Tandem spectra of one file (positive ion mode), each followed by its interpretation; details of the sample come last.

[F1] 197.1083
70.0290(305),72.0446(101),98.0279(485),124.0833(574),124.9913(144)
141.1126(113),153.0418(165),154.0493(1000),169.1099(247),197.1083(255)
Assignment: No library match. No formula scored well. Observed at 4.5 min.

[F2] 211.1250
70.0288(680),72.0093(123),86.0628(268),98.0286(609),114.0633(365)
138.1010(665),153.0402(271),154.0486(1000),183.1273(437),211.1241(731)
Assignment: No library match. No formula scored well. Observed at 4.5 min.

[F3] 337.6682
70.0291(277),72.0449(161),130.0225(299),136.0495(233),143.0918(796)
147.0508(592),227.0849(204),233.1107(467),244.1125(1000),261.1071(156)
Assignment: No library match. No formula scored well. Fragments with one fitting formula: 72.0449 C3H6NO+, 70.0291 C3H4NO+. Observed at 2.6 min.

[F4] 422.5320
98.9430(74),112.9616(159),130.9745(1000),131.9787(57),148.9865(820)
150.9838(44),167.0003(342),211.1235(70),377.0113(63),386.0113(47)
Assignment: Reads as inorganic or metal-containing ion. Observed at 3.9 min.

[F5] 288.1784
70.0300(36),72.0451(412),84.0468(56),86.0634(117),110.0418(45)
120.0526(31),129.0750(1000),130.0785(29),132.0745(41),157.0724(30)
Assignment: Likely magnesium adduct ion: MgC13H28O5+. Observed at 2.4 min.

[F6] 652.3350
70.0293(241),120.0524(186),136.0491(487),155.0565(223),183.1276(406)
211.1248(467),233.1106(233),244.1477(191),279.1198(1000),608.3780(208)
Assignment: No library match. No formula scored well. Fragments with one fitting formula: 70.0293 C3H4NO+. Observed at 3.0 min.

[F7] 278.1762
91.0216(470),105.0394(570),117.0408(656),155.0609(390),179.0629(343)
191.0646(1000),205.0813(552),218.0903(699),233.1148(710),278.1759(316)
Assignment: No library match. No formula scored well. Observed at 3.8 min.

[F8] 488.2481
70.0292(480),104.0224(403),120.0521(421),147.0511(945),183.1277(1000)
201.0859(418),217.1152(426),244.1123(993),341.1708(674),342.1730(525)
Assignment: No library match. No formula scored well. Fragments with one fitting formula: 70.0292 C3H4NO+. Observed at 2.3 min.

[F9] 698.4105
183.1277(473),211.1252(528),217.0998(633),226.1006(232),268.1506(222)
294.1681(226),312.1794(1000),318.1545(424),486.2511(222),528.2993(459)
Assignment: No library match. No formula scored well. Observed at 2.7 min.

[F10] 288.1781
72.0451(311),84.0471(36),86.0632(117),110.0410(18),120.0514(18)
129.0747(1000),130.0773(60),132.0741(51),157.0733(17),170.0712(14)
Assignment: Likely magnesium adduct ion: MgC13H28O5+. Observed at 2.3 min.

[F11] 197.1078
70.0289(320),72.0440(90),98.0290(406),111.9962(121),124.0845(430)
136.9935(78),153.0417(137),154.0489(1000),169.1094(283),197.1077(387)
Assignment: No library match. No formula scored well. Observed at 3.9 min.

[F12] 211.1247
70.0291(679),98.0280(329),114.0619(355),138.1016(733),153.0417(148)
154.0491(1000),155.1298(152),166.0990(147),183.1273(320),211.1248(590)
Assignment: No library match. No formula scored well. Observed at 2.7 min.

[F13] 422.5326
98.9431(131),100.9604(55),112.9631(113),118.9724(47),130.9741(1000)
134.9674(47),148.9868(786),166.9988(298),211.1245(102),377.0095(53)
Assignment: Reads as inorganic or metal-containing ion. Observed at 4.0 min.

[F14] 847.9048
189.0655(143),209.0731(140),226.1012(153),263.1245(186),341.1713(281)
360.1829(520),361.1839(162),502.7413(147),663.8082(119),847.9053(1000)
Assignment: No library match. No formula scored well. Observed at 3.5 min.

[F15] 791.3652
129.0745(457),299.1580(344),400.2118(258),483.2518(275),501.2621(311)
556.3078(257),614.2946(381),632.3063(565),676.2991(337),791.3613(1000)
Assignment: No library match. No formula scored well. Observed at 2.4 min.

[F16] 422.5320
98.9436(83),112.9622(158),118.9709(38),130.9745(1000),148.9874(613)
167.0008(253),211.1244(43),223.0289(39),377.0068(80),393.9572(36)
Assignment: Reads as inorganic or metal-containing ion. Observed at 4.0 min.

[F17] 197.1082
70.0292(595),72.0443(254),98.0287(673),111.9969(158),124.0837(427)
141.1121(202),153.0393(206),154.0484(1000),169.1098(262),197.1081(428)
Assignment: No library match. No formula scored well. Observed at 4.5 min.

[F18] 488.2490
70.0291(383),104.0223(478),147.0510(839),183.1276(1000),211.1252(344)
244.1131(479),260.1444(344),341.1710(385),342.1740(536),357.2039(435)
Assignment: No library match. No formula scored well. Fragments with one fitting formula: 70.0291 C3H4NO+. Observed at 2.4 min.

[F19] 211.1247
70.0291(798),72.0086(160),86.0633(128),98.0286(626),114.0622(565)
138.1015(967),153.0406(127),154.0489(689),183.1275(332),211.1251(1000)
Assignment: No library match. No formula scored well. Observed at 2.7 min.

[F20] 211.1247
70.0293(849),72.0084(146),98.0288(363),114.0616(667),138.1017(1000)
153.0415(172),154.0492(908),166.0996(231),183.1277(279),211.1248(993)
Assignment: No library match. No formula scored well. Observed at 2.7 min.

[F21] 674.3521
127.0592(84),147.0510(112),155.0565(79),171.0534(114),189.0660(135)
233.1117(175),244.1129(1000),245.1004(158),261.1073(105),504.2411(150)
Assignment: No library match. No formula scored well. Observed at 2.6 min.

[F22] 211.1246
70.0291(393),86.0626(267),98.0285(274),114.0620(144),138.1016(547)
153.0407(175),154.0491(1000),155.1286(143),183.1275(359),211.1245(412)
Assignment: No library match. No formula scored well. Observed at 2.6 min.

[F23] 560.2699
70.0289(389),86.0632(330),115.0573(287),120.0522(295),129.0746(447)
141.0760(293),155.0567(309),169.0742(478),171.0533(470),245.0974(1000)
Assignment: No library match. No formula scored well. Fragments with one fitting formula: 70.0289 C3H4NO+. Observed at 2.8 min.

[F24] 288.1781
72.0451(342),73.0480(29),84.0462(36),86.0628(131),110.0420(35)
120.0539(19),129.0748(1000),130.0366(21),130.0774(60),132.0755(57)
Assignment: Likely magnesium adduct ion: MgC13H28O5+. Observed at 2.3 min.

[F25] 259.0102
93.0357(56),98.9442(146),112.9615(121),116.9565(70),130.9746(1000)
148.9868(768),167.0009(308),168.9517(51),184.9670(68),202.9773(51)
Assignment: Reads as inorganic or metal-containing ion. A better scan would help confirm this. Observed at 4.4 min.

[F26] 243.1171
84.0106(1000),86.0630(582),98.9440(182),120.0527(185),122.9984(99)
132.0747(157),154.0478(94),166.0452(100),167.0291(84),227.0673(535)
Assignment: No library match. No formula scored well. Observed at 2.4 min.

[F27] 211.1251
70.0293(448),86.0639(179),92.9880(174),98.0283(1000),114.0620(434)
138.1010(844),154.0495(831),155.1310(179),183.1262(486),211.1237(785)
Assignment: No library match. No formula scored well. Observed at 3.9 min.

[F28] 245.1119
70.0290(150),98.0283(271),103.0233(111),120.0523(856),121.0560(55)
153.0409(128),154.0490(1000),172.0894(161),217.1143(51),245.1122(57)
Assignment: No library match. No formula scored well. Losses from the precursor: C3H9NO2 to 154.0490. Fragments with one fitting formula: 70.0290 C3H4NO+. Observed at 2.9 min.

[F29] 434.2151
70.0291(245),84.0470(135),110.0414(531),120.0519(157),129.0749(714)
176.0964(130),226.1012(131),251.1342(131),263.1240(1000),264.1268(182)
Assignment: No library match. No formula scored well. Fragments with one fitting formula: 70.0291 C3H4NO+. Observed at 2.8 min.

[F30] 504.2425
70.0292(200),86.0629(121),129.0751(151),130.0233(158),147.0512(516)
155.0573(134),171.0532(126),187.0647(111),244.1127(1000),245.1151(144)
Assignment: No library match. No formula scored well. Fragments with one fitting formula: 70.0292 C3H4NO+. Observed at 2.5 min.

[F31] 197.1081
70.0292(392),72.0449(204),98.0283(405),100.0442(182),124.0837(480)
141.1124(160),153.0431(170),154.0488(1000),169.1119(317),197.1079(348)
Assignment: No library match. No formula scored well. Losses from the precursor: CO to 169.1119. Observed at 3.9 min.

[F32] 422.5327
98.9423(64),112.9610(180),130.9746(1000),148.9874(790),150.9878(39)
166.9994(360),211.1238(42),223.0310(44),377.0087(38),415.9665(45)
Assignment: Reads as inorganic or metal-containing ion. Observed at 4.0 min.

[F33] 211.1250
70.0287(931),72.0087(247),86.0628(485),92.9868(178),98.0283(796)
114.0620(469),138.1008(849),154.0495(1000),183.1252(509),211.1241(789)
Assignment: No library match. No formula scored well. Observed at 3.9 min.

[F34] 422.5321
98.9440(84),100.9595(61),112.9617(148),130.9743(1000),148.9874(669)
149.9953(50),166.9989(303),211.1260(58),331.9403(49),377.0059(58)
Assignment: Reads as inorganic or metal-containing ion. Observed at 4.0 min.

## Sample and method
Study organism: Skin microbe isolates
Mass spectrometer: impact HD
Sample metadata: material: culture extract of skin isolate; medium: TSB; setting: human skin isolate; extract: SPE HLB, 100% MeOH elution
Dataset: Human Skin Microbiome Isolates
MassIVE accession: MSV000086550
